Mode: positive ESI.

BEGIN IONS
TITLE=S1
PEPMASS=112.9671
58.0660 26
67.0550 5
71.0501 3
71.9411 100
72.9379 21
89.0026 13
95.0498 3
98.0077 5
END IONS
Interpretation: Reads as inorganic or metal-containing ion. This scan alone may not settle the call. Confidence 0.78. Observed at 467 s. CE 30.

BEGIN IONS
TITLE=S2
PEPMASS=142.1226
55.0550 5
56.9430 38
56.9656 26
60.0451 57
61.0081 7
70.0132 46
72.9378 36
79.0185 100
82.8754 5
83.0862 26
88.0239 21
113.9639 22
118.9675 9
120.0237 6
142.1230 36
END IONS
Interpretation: Composition C8H16NO+; not identified further. Much of the strong signal is not assigned to this ion. The spectrum may be mixed. Observed at 467 s. CE 30.

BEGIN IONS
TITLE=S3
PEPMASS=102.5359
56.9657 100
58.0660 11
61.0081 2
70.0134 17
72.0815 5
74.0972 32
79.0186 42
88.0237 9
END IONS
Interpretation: No confident formula. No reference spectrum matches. The spectrum may be mixed. Observed at 467 s. CE 30.

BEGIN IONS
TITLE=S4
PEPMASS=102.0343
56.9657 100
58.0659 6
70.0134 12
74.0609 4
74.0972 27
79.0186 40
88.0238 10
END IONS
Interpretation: No confident formula. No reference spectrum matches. Observed at 468 s. CE 30.

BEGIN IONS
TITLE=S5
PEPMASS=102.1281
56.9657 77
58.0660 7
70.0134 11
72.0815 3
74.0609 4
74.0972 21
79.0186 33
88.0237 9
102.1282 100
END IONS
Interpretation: Tentative composition C6H16N+. This spectrum alone may not be enough to confirm it. The spectrum may be mixed. Observed at 468 s. CE 30.

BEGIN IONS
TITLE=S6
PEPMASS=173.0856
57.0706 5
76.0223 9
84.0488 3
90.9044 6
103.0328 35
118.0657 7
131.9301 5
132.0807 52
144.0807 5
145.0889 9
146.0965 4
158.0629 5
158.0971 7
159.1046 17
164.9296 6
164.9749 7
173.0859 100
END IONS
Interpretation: Fragments with one fitting formula: 118.0657 C8H8N+, 57.0706 C4H9+. No confident formula. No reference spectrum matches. Observed at 469 s. CE 30.

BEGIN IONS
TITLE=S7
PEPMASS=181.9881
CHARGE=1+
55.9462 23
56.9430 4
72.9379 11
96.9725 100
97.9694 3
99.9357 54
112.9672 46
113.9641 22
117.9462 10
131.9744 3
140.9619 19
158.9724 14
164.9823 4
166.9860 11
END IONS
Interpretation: Reads as inorganic or metal-containing ion. Confidence 0.80. Observed at 469 s. CE 30.

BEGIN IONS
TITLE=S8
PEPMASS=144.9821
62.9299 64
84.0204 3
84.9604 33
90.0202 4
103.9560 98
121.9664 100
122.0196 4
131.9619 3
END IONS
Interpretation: Reads as inorganic or metal-containing ion. Confidence 0.80. Observed at 470 s. CE 30.

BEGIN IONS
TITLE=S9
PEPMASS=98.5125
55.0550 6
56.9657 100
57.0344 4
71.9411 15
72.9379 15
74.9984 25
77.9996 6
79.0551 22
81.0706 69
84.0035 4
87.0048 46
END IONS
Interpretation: No confident formula. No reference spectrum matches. The spectrum may be mixed. Observed at 470 s. CE 30.

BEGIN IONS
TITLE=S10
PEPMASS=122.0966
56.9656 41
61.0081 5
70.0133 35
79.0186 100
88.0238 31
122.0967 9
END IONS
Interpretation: Tentative composition C8H12N+. This spectrum alone may not be enough to confirm it. Much of the strong signal is not assigned to this ion. Observed at 470 s. CE 30.

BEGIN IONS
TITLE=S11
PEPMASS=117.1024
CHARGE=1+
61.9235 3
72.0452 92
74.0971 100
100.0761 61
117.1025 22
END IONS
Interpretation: Likely 1,1-diethylurea, CCN(CC)C(N)=O (C5H12N2O, [M+H]+). Confidence 0.75. Observed at 470 s. CE 30.
Structure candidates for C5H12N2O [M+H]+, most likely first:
- 1,1-diethylurea, CCN(CC)C(N)=O, p=0.75
- other, p=0.25
Assigned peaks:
- 72.0452 = C3H6NO+ (loss of C2H7N)
- 74.0971 = C4H12N+ (loss of HNCO)
- 100.0761 = C5H10NO+ (loss of NH3)
- 117.1025 = precursor

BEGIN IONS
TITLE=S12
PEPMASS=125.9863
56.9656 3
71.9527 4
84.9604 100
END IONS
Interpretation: Reads as inorganic or metal-containing ion. Confidence 0.65. Observed at 470 s. CE 30.

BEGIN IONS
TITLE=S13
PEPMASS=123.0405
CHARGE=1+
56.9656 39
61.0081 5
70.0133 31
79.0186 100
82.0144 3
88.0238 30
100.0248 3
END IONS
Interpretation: Reads as magnesium adduct ion (MgC4H7N2O+). Confidence 0.75. Observed at 471 s. CE 30.

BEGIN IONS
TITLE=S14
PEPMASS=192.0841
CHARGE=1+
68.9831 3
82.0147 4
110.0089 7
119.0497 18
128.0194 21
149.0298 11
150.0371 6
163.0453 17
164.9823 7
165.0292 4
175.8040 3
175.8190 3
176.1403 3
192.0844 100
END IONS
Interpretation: Tentative composition C11H14NS+. This spectrum alone may not be enough to confirm it. Observed at 471 s. CE 30.

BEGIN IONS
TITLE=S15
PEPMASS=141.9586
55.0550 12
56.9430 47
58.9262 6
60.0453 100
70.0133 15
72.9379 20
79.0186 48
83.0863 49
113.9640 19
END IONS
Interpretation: Reads as inorganic or metal-containing ion. This scan alone may not settle the call. Confidence 0.78. The spectrum may be mixed. Observed at 471 s. CE 30.

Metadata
MS platform: Thermo Q Exactive Orbitrap
Method: positive mode, reversed phase
Run type: pooled QC
Sample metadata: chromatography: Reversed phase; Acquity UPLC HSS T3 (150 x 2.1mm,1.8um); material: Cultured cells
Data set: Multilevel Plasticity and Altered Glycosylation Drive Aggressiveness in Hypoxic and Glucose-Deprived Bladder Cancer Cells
